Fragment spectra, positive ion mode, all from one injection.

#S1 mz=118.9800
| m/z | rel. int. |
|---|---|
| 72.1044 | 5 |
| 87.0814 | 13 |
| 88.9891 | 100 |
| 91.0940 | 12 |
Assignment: Likely inorganic or metal-containing ion. This scan alone may not settle the call. Estimated probability 0.78. tR 586 s.

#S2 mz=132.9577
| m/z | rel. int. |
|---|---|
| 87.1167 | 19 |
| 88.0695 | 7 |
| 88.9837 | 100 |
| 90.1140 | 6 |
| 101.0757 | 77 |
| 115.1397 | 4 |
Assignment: Likely inorganic or metal-containing ion. This scan alone may not settle the call. Estimated probability 0.76. tR 587 s.

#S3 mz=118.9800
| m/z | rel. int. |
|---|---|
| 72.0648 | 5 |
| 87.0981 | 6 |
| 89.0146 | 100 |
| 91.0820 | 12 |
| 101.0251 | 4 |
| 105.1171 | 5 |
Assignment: Likely inorganic or metal-containing ion. This scan alone may not settle the call. Estimated probability 0.78. tR 588 s.

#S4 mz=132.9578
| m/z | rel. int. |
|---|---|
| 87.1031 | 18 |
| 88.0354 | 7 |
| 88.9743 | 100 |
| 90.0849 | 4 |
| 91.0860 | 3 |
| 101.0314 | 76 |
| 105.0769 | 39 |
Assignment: Likely inorganic or metal-containing ion. This scan alone may not settle the call. Estimated probability 0.65. tR 588 s.

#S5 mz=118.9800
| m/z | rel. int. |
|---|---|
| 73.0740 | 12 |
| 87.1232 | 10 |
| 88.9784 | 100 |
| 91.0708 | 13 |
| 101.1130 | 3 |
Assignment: Likely inorganic or metal-containing ion. This scan alone may not settle the call. Estimated probability 0.78. tR 589 s.

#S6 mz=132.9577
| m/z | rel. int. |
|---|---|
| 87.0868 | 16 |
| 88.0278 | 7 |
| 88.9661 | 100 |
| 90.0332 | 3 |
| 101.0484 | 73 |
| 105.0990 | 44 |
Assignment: Likely inorganic or metal-containing ion. This scan alone may not settle the call. Estimated probability 0.65. tR 589 s.

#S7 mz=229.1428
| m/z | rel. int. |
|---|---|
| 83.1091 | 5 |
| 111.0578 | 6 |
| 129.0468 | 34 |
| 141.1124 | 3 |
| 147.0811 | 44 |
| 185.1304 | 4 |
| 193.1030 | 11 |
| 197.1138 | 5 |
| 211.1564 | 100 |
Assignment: Tentative composition C12H21O4+. This scan alone may not settle the call. Some main peaks are unassigned, so the spectrum may be mixed. tR 589 s.

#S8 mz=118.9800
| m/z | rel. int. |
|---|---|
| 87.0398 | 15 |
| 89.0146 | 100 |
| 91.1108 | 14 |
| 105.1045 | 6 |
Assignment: Likely inorganic or metal-containing ion. This scan alone may not settle the call. Estimated probability 0.78. tR 590 s.

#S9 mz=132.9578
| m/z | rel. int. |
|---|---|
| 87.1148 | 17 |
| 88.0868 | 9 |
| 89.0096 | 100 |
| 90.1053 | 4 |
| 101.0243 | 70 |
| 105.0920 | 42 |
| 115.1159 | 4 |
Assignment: Likely inorganic or metal-containing ion. This scan alone may not settle the call. Estimated probability 0.70. tR 590 s.

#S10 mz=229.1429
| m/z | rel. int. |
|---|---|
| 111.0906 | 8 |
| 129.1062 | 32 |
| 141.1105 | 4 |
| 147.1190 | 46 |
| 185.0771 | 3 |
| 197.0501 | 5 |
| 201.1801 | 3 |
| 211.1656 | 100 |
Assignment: Tentative composition C12H21O4+. This scan alone may not settle the call. Some main peaks are unassigned, so the spectrum may be mixed. tR 590 s.

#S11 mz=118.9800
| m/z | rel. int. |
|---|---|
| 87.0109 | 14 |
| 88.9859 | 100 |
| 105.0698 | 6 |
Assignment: Likely inorganic or metal-containing ion. This scan alone may not settle the call. Estimated probability 0.78. tR 591 s.

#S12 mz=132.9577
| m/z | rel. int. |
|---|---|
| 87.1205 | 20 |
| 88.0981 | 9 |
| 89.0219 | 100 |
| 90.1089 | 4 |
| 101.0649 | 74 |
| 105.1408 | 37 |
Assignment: Likely inorganic or metal-containing ion. This scan alone may not settle the call. Estimated probability 0.68. tR 591 s.

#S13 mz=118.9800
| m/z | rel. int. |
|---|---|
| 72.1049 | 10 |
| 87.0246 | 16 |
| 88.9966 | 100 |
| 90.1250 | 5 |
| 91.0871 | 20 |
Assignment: Likely inorganic or metal-containing ion. This scan alone may not settle the call. Estimated probability 0.78. tR 592 s.

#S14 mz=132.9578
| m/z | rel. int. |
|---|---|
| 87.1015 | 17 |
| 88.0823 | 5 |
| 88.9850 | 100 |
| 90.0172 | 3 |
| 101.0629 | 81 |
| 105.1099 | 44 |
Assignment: Likely inorganic or metal-containing ion. This scan alone may not settle the call. Estimated probability 0.72. tR 592 s.

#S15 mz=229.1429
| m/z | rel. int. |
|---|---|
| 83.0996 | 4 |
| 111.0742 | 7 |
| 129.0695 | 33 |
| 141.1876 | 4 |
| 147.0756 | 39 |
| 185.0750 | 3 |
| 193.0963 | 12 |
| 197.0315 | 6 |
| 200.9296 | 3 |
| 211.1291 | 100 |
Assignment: Tentative composition C12H21O4+. This scan alone may not settle the call. tR 592 s.

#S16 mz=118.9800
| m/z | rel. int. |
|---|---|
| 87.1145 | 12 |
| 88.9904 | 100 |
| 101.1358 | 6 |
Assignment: Likely inorganic or metal-containing ion. This scan alone may not settle the call. Estimated probability 0.78. tR 593 s.

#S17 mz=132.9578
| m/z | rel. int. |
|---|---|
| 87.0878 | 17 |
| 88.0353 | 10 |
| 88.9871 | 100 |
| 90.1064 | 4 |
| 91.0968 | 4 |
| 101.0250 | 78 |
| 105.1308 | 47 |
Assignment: Likely inorganic or metal-containing ion. This scan alone may not settle the call. Estimated probability 0.71. tR 593 s.

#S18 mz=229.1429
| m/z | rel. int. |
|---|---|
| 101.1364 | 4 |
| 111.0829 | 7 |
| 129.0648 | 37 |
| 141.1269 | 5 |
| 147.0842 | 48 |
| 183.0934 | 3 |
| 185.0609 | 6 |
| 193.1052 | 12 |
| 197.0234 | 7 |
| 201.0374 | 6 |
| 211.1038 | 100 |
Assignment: Tentative composition C12H21O4+. This scan alone may not settle the call. Some main peaks are unassigned, so the spectrum may be mixed. tR 593 s.

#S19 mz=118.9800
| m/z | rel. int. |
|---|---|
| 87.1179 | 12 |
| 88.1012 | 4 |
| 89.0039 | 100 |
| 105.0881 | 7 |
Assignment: Likely inorganic or metal-containing ion. This scan alone may not settle the call. Estimated probability 0.78. tR 594 s.

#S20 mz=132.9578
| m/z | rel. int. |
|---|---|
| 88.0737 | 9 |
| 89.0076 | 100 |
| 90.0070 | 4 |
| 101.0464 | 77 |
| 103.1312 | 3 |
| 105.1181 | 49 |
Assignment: Likely inorganic or metal-containing ion. This scan alone may not settle the call. Estimated probability 0.64. tR 594 s.

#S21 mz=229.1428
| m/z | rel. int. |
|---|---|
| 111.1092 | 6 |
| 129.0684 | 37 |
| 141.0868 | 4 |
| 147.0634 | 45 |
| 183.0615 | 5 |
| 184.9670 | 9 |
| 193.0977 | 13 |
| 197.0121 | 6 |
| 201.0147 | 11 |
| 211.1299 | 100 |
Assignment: Tentative composition C12H21O4+. This scan alone may not settle the call. tR 594 s.

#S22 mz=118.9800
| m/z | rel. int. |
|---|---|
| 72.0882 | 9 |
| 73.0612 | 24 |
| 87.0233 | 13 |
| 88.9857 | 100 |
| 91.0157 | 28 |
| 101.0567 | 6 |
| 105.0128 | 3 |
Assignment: Likely inorganic or metal-containing ion. This scan alone may not settle the call. Estimated probability 0.78. tR 595 s.

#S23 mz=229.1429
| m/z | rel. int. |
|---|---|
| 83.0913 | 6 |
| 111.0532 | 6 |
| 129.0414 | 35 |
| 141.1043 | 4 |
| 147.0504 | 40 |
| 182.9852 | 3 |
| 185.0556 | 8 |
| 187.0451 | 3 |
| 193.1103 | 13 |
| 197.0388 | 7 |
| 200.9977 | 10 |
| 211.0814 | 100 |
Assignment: Tentative composition C12H21O4+. This scan alone may not settle the call. Some main peaks are unassigned, so the spectrum may be mixed. tR 595 s.

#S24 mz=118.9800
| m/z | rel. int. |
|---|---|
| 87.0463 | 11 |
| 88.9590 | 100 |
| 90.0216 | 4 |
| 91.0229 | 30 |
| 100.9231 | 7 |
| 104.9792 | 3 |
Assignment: Likely inorganic or metal-containing ion. This scan alone may not settle the call. Estimated probability 0.78. tR 596 s.

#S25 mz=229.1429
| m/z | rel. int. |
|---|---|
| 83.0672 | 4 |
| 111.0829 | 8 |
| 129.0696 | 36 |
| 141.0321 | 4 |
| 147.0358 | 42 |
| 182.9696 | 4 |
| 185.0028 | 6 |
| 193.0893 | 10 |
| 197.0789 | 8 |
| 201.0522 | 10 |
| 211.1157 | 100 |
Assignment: Tentative composition C12H21O4+. This scan alone may not settle the call. Some main peaks are unassigned, so the spectrum may be mixed. tR 596 s.

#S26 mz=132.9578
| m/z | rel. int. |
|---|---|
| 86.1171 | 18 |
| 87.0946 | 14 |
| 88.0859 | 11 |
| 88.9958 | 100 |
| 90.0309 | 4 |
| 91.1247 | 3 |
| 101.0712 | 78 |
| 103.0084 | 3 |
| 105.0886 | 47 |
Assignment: Likely inorganic or metal-containing ion. This scan alone may not settle the call. Estimated probability 0.69. tR 596 s.

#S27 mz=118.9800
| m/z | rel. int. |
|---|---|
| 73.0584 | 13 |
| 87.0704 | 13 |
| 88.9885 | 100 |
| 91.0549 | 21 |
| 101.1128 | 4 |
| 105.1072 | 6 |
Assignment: Likely inorganic or metal-containing ion. This scan alone may not settle the call. Estimated probability 0.78. tR 597 s.

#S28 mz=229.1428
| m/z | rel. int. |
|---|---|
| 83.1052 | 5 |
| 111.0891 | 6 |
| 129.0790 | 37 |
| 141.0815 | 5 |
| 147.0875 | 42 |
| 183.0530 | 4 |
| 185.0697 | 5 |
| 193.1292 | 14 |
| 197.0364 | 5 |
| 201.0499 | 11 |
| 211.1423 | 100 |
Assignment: Tentative composition C12H21O4+. This scan alone may not settle the call. Some main peaks are unassigned, so the spectrum may be mixed. tR 597 s.

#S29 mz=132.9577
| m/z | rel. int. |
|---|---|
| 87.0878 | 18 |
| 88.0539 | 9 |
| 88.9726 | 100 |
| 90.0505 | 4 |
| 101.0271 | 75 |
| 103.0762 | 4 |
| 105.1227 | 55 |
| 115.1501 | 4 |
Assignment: Likely inorganic or metal-containing ion. This scan alone may not settle the call. Estimated probability 0.71. tR 597 s.

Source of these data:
Source: Homo sapiens
Acquired on: LTQ Orbitrap Velos (Thermo Scientific)
Sample metadata: material: maternal plasma
Title: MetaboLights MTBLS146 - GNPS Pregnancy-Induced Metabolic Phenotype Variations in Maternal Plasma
